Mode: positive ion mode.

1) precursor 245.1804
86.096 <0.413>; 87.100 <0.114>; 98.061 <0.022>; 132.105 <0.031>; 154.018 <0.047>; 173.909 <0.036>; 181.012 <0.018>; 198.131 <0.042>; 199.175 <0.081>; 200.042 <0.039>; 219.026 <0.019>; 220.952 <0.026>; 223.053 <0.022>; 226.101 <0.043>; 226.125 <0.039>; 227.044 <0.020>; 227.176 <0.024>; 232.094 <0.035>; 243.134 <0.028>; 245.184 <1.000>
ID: Losses from the precursor: CH2O2 to 199.175. Small ions: 86.096 C5H12N+. Often a marker: 86.096 (leucine or isoleucine immonium); isomers are possible. No formula scored well. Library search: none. RT = 142 s

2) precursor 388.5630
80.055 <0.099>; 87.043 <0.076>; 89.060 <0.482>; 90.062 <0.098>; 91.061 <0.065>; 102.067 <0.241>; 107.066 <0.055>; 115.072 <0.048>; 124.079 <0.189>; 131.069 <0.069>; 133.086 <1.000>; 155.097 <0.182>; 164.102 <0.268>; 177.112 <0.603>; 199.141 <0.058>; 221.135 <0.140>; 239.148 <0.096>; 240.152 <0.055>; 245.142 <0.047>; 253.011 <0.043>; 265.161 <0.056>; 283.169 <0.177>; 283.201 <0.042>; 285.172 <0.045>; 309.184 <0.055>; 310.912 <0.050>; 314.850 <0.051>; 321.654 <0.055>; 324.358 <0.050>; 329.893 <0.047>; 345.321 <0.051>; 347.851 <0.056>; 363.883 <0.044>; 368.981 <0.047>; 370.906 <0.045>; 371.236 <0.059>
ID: Small ions: 89.060 C4H9O2+, 87.043 C4H7O2+. Often a marker: 89.060 (polyethylene glycol unit); isomers are possible. No formula scored well. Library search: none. RT = 216 s

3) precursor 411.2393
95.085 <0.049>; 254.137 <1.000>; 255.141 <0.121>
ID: Tentative formulas, best first: C23H31N4O3+, score 0.24. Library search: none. RT = 180 s

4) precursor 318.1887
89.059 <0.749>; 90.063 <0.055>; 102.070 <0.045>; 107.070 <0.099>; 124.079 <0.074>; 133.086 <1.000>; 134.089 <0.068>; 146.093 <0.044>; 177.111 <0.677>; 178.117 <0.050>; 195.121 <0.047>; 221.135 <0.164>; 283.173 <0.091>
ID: Small ions: 107.070 C4H11O3+, 89.059 C4H9O2+. Often a marker: 89.059 (polyethylene glycol unit); isomers are possible. No formula scored well. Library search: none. RT = 181 s

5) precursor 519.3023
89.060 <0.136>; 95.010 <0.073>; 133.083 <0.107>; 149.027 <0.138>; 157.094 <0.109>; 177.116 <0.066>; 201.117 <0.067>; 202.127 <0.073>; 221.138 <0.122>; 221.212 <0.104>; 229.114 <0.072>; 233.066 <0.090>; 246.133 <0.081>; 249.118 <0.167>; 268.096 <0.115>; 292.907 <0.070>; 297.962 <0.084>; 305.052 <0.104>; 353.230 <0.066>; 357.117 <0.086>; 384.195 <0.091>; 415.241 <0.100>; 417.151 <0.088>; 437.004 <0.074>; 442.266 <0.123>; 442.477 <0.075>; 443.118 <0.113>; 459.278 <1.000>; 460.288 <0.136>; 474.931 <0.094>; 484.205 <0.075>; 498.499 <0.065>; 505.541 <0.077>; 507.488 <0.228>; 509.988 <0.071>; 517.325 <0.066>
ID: Losses from the precursor: C2H4O2 to 459.278. Small ions: 89.060 C4H9O2+. No formula scored well. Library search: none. RT = 162 s

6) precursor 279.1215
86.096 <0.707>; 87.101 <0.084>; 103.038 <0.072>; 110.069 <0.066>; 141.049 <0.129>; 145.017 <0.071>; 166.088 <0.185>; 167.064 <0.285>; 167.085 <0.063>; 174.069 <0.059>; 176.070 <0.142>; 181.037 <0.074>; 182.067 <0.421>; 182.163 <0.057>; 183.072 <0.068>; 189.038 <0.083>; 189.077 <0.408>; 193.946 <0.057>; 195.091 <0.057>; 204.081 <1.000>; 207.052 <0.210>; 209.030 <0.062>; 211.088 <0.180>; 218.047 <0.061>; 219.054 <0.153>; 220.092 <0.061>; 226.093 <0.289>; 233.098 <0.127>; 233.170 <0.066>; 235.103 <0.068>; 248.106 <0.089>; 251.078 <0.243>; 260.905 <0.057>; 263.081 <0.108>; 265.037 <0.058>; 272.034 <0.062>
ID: Small ions: 103.038 C4H7O3+, 86.096 C5H12N+. Often a marker: 86.096 (leucine or isoleucine immonium); isomers are possible. No formula scored well. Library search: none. RT = 151 s

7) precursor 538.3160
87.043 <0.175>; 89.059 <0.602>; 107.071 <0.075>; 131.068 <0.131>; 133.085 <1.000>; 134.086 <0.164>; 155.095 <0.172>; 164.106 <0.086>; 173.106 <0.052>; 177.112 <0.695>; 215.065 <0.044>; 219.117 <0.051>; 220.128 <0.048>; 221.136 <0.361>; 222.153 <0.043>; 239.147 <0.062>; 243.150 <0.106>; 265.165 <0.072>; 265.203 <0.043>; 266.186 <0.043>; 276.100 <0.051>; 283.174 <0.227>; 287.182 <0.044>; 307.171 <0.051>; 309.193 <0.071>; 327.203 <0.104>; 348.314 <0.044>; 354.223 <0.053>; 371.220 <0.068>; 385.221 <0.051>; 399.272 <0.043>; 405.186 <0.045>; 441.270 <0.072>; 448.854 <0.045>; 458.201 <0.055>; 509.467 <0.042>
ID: Small ions: 89.059 C4H9O2+, 87.043 C4H7O2+. Often a marker: 89.059 (polyethylene glycol unit); isomers are possible. Tentative formulas, best first: C25H49NO9P+, score 0.21. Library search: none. RT = 212 s

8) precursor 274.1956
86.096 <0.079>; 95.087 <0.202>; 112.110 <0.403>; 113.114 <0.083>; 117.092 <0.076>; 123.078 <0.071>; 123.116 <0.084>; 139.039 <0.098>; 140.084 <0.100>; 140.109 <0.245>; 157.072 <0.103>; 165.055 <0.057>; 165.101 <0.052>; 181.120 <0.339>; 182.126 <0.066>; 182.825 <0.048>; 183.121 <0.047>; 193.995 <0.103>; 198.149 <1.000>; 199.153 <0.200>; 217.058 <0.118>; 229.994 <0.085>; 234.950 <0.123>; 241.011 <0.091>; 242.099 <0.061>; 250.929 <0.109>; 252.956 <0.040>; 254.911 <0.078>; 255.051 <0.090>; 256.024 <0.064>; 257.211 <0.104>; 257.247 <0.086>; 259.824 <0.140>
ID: Small ions: 112.110 C7H14N+, 95.087 C7H11+, 86.096 C5H12N+. No formula scored well. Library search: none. RT = 142 s

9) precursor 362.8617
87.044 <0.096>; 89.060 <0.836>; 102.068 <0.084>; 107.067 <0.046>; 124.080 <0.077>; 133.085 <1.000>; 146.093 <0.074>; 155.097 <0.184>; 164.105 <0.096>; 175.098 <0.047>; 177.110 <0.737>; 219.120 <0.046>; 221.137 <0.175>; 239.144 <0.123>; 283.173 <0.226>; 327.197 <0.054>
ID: Small ions: 89.060 C4H9O2+, 87.044 C4H7O2+. Often a marker: 89.060 (polyethylene glycol unit); isomers are possible. No formula scored well. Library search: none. RT = 210 s

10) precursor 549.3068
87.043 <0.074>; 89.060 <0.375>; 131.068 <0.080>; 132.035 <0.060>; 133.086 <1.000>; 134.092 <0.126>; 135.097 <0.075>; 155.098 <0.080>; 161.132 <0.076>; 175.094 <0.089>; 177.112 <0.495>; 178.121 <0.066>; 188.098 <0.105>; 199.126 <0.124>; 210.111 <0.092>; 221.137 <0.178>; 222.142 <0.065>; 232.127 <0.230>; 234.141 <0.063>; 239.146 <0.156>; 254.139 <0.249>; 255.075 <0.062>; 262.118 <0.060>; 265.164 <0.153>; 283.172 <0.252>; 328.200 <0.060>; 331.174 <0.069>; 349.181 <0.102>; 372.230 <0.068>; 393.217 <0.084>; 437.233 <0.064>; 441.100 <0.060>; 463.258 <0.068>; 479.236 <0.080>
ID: Best ion formula, uncertain: C23H49O14+. A better scan would help confirm this. RT = 213 s.
Assigned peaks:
  479.236 C18H39O14+ (loss of C5H10)
  463.258 C22H39O10+ (loss of CH10O4)
  265.164 C12H25O6+
  239.146 C17H19O+
  221.137 C10H21O5+
  177.112 C8H17O4+
  161.132 C12H17+
  133.086 C6H13O3+
  89.060 C4H9O2+
  87.043 C4H7O2+
Ranked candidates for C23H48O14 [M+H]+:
  OCCOCCOCCOCCOCCOC(CO)(CO)OCCOCCOCCOCCOCCO: 25%
  not listed: 75%

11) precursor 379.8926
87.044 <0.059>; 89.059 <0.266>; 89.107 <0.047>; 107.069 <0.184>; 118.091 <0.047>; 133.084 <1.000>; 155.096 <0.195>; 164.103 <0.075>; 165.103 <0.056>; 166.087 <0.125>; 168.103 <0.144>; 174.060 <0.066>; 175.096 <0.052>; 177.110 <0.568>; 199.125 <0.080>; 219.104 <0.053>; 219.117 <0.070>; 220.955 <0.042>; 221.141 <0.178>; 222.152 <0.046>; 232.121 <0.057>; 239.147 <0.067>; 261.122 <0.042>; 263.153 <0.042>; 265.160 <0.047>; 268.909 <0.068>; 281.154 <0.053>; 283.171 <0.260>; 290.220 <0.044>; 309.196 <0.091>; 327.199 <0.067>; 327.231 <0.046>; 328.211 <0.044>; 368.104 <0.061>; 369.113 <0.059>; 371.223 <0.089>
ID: Small ions: 107.069 C4H11O3+, 89.059 C4H9O2+, 87.044 C4H7O2+. Often a marker: 89.059 (polyethylene glycol unit); isomers are possible. No formula scored well. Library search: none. RT = 214 s

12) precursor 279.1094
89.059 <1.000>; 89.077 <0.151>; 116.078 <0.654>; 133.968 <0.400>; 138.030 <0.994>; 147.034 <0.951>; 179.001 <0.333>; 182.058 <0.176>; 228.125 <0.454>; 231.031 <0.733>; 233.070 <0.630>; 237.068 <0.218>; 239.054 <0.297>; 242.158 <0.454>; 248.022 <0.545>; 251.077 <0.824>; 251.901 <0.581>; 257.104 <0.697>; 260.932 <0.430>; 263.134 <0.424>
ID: Losses from the precursor: C2H4 to 251.077. Small ions: 89.059 C4H9O2+. Often a marker: 89.059 (polyethylene glycol unit); isomers are possible. No formula scored well. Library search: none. RT = 168 s

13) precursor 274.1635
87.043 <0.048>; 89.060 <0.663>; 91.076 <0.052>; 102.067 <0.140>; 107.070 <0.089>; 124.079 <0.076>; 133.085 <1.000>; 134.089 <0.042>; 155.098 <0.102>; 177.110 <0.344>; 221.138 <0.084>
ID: Small ions: 107.070 C4H11O3+, 91.076 C4H11O2+, 89.060 C4H9O2+. Often a marker: 89.060 (polyethylene glycol unit); isomers are possible. Tentative formulas, best first: C13H24NO5+, score 0.42. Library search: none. RT = 172 s

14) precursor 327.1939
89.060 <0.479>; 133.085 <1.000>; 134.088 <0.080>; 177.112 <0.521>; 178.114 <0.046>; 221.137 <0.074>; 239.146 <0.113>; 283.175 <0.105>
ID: Small ions: 89.060 C4H9O2+. Often a marker: 89.060 (polyethylene glycol unit); isomers are possible. Tentative formulas, best first: C14H32O6P+, score 0.24. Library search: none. RT = 136 s

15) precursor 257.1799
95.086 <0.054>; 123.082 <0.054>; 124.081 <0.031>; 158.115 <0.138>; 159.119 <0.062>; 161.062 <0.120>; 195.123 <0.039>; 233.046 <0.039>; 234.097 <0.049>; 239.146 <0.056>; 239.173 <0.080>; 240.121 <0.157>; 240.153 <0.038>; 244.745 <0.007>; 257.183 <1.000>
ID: Losses from the precursor: NH3 to 240.153. No formula scored well. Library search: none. RT = 129 s

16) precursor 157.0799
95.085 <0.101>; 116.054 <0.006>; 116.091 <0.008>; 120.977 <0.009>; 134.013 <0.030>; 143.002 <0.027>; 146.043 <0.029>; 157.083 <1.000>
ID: Tentative formulas, best first: C7H13N2S+, score 0.17. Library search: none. RT = 159 s

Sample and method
Sample origin: Homo sapiens
MS platform: maXis
Method: C18 reverse phase, ESI positive, maXis
Extract: ethanol-water 1:1
Material: facial skin swab
Clinical group: healthy
Dataset: Shiseido skin samples
